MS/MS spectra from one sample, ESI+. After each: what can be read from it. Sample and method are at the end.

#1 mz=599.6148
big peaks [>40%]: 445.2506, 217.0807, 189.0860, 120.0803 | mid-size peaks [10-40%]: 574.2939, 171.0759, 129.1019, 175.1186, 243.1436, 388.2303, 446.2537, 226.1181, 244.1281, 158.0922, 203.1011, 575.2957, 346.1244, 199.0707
Low-mass fragments fit 171.0759 C7H11N2O3+, 129.1019 C6H13N2O+, 120.0803 C8H10N+. Elutes at 176 s.

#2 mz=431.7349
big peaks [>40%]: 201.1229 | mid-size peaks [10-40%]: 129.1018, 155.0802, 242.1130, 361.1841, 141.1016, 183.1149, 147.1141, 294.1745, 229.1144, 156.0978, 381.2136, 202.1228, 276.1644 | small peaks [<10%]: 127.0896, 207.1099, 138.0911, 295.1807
Low-mass fragments fit 138.0911 C8H12NO+, 129.1018 C6H13N2O+. Elutes at 194 s.

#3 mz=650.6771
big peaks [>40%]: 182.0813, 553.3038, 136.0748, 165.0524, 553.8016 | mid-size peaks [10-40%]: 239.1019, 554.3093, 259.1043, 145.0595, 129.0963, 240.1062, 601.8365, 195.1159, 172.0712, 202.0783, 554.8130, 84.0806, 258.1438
Low-mass fragments fit 172.0712 C6H10N3O3+, 84.0806 C5H10N+. Elutes at 198 s.

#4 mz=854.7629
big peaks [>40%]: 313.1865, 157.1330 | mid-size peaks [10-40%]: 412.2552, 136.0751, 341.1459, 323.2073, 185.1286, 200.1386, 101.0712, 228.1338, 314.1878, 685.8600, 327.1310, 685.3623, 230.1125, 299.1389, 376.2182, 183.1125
Low-mass fragments fit 157.1330 C8H17N2O+, 101.0712 C4H9N2O+. Elutes at 200 s.

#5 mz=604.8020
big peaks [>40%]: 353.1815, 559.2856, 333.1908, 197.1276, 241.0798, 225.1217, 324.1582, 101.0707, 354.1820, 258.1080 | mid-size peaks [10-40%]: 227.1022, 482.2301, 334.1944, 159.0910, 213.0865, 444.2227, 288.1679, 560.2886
Low-mass fragments fit 159.0910 C10H11N2+, 101.0707 C4H9N2O+. Elutes at 205 s.

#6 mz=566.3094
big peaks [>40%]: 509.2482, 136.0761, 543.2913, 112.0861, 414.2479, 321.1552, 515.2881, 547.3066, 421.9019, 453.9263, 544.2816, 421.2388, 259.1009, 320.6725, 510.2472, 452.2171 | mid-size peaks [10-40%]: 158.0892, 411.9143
Precursor loses C4H8 to 510.2472. Low-mass fragments fit 136.0761 C8H10NO+, 112.0861 C5H10N3+. Elutes at 210 s.

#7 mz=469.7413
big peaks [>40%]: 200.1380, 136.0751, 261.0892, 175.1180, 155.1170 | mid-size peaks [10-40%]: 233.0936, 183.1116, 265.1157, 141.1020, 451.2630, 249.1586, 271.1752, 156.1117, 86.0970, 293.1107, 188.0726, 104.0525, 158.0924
Low-mass fragments fit 141.1020 C7H13N2O+, 86.0970 C5H12N+. Elutes at 211 s.

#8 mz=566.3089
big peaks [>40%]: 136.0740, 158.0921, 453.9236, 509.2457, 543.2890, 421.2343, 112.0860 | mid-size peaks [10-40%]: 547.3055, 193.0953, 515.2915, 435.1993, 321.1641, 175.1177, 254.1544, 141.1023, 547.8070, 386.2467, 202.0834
Precursor loses C6H12O6 to 386.2467. Low-mass fragments fit 158.0921 C6H12N3O2+, 141.1023 C7H13N2O+, 112.0860 C5H10N3+. Elutes at 212 s.

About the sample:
Organism or sample type: Mus musculus
Instrument: impact
Material: caecum tissue
Health: colorectal cancer
Method: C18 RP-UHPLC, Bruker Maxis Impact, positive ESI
Extract: methanol-water (1:1)
Study: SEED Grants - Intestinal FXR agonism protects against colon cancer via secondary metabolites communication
